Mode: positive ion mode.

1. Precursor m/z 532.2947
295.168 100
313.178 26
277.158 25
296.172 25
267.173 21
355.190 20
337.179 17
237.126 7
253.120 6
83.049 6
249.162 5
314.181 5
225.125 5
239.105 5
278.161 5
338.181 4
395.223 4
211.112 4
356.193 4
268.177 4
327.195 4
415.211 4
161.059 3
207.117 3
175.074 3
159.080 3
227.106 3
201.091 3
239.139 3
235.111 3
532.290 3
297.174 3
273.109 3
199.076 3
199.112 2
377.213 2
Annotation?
Likely formula C29H38O8 ([M+NH4]+, ion C29H42NO8+). Class: Prenol lipids. A better scan would help confirm this. Estimated probability 0.87. It comes off at 9.0 min.

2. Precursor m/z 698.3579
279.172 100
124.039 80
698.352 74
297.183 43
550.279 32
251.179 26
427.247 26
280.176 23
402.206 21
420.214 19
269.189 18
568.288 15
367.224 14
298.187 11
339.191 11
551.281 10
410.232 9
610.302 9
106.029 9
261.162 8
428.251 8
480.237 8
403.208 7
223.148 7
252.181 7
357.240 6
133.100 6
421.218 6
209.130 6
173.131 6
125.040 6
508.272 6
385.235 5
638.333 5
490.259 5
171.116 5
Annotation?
Likely formula C38H51NO11 ([M+H]+, ion C38H52NO11+). Estimated probability 0.85. It comes off at 9.4 min.

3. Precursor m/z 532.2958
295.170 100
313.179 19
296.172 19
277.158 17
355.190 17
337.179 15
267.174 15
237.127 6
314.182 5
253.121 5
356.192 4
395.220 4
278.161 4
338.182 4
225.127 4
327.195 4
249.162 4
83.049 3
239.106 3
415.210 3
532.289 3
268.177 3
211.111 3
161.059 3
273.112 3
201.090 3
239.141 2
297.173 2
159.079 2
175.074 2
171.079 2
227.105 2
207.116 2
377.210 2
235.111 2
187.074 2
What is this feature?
Likely formula C29H38O8 ([M+NH4]+, ion C29H42NO8+). Class: Prenol lipids. A better scan would help confirm this. Estimated probability 0.86. It comes off at 8.9 min.

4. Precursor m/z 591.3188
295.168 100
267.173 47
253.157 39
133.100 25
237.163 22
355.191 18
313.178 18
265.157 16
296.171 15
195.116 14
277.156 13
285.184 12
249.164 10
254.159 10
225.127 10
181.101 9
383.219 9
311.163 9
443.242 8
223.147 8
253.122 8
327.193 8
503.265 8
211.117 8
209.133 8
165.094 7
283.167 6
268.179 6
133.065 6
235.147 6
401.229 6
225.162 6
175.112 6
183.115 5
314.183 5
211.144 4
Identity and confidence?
Likely formula C32H46O10 ([M+H]+, ion C32H47O10+). Estimated probability 0.88. It comes off at 9.2 min.

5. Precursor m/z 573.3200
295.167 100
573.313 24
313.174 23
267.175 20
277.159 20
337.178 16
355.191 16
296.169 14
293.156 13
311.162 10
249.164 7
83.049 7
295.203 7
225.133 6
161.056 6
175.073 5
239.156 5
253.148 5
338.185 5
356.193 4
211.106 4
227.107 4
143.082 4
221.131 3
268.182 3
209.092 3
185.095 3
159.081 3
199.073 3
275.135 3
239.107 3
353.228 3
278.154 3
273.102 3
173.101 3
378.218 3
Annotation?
Best ion formula, uncertain: C31H45N2O8+. This ion alone may not settle the call. Estimated probability 0.80. It comes off at 8.9 min.

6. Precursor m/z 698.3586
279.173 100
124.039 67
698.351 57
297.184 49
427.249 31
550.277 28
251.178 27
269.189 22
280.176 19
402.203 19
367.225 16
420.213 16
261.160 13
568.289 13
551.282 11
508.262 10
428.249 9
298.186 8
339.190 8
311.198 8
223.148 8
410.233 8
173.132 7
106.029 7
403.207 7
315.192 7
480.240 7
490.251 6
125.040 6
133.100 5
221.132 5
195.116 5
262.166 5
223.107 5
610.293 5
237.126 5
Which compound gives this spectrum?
Peaks explained: 279.173 C20H23O+, 124.039 C6H6NO2+. Likely formula C38H51NO11 ([M+H]+, ion C38H52NO11+). Estimated probability 0.85. It comes off at 9.4 min.

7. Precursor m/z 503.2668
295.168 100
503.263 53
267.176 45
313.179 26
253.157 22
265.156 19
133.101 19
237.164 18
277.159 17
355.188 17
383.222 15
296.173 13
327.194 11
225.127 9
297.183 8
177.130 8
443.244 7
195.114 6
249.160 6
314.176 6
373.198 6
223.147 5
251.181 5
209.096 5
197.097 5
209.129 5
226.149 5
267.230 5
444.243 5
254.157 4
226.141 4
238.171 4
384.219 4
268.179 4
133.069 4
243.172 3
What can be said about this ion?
Composition C28H39O8+; not identified further. Class: Prenol lipids. A better scan would help confirm this. Estimated probability 0.94. It comes off at 9.1 min.

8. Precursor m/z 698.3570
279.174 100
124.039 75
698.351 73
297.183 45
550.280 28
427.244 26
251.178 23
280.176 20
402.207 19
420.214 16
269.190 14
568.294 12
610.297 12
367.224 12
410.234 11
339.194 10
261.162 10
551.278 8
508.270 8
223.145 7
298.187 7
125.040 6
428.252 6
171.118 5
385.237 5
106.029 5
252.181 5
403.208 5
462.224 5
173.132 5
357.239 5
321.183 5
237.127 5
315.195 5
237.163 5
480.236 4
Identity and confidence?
Fragment formulas: 550.280 C32H40NO7+, 427.244 C26H35O5+, 297.183 C20H25O2+, 279.174 C20H23O+, 251.178 C19H23+, 124.039 C6H6NO2+. Likely formula C38H51NO11 ([M+H]+, ion C38H52NO11+). Estimated probability 0.85. It comes off at 9.4 min.

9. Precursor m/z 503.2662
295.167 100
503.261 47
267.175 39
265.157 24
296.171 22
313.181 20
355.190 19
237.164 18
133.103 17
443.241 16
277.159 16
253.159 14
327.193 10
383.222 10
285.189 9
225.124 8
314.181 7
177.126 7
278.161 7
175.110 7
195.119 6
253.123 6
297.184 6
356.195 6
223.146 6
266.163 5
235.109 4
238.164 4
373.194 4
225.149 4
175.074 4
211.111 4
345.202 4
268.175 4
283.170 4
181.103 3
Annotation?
Losses from the precursor: C2H4O2 to 443.241. Composition C28H39O8+; not identified further. A better scan would help confirm this. Estimated probability 0.93. It comes off at 9.1 min.

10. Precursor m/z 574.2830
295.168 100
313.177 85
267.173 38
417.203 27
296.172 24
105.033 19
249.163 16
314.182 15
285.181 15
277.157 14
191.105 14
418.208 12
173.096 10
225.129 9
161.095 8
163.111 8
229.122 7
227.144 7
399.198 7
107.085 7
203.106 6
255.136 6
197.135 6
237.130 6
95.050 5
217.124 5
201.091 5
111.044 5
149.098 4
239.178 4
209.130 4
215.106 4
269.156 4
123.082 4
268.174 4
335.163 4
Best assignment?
[M+NH4]+ of C34H36O7; a weak lead is Ingenol 3,20-dibenzoate, CC1=CC23C(=O)C(C=C(COC(=O)c4ccccc4)C(O)C2(O)C1OC(=O)c1ccccc1)C1C(CC3C)C1(C)C or something close to it. Class: Prenol lipids. Estimated probability 0.50. It comes off at 9.1 min.
Ranked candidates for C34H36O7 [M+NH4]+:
  Ingenol 3,20-dibenzoate, CC1=CC23C(=O)C(C=C(COC(=O)c4ccccc4)C(O)C2(O)C1OC(=O)c1ccccc1)C1C(CC3C)C1(C)C, p=11%
  other, p=89%

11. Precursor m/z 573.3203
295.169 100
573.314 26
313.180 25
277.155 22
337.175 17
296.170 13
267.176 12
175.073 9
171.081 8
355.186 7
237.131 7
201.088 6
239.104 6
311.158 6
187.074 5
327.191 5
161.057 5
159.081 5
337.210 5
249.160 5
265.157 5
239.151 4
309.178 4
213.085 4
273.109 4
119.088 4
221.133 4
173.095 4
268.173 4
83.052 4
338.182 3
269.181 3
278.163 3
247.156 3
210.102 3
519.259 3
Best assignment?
Best ion formula, uncertain: C31H45N2O8+. This ion alone may not settle the call. Estimated probability 0.75. It comes off at 8.9 min.

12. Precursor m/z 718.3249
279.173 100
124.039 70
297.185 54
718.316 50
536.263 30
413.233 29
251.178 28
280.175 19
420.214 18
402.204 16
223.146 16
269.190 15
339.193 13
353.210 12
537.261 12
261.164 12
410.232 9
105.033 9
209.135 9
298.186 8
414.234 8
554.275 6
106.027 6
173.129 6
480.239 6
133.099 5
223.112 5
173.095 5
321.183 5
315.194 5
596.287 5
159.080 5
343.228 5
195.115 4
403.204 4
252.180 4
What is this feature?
Likely formula C40H47NO11 ([M+H]+, ion C40H48NO11+). Estimated probability 0.85. It comes off at 8.9 min.

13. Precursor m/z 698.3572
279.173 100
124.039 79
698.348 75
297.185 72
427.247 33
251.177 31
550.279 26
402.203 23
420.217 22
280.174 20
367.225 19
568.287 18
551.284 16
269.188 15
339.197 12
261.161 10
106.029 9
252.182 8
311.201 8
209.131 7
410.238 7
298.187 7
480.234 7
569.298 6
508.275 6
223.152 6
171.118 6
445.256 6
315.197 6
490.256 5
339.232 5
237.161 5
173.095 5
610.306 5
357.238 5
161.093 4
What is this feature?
Likely formula C38H51NO11 ([M+H]+, ion C38H52NO11+). Estimated probability 0.85. It comes off at 9.4 min.

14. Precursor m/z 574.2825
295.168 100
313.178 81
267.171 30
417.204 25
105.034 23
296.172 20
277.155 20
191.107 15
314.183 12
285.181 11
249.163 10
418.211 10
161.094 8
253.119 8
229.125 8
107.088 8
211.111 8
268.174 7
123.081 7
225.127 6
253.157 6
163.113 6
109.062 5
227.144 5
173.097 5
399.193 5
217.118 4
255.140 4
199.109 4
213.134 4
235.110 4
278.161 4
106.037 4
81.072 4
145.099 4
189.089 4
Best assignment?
[M+NH4]+ of C34H36O7; a weak lead is Ingenol 3,20-dibenzoate, CC1=CC23C(=O)C(C=C(COC(=O)c4ccccc4)C(O)C2(O)C1OC(=O)c1ccccc1)C1C(CC3C)C1(C)C or something close to it. Class: Prenol lipids. Estimated probability 0.50. It comes off at 9.1 min.
Ranked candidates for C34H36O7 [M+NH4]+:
  Ingenol 3,20-dibenzoate, CC1=CC23C(=O)C(C=C(COC(=O)c4ccccc4)C(O)C2(O)C1OC(=O)c1ccccc1)C1C(CC3C)C1(C)C, p=11%
  other, p=89%

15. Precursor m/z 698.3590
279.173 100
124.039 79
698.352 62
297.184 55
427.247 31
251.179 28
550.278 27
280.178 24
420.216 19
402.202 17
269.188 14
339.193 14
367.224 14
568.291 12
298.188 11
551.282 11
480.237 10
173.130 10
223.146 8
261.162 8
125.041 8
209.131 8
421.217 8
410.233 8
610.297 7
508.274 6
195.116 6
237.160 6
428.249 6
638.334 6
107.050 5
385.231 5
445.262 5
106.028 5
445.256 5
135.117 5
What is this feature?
Likely formula C38H51NO11 ([M+H]+, ion C38H52NO11+). Estimated probability 0.85. It comes off at 9.4 min.

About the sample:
Instrument: Maxis II q-TOF
Preparation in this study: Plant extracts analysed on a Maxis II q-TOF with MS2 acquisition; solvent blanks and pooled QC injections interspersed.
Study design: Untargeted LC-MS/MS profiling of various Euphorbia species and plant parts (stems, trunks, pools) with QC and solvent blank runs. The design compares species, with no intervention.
Run type: pooled QC
Project: Various plant parts
Tags: Euphorbia, LC-MS
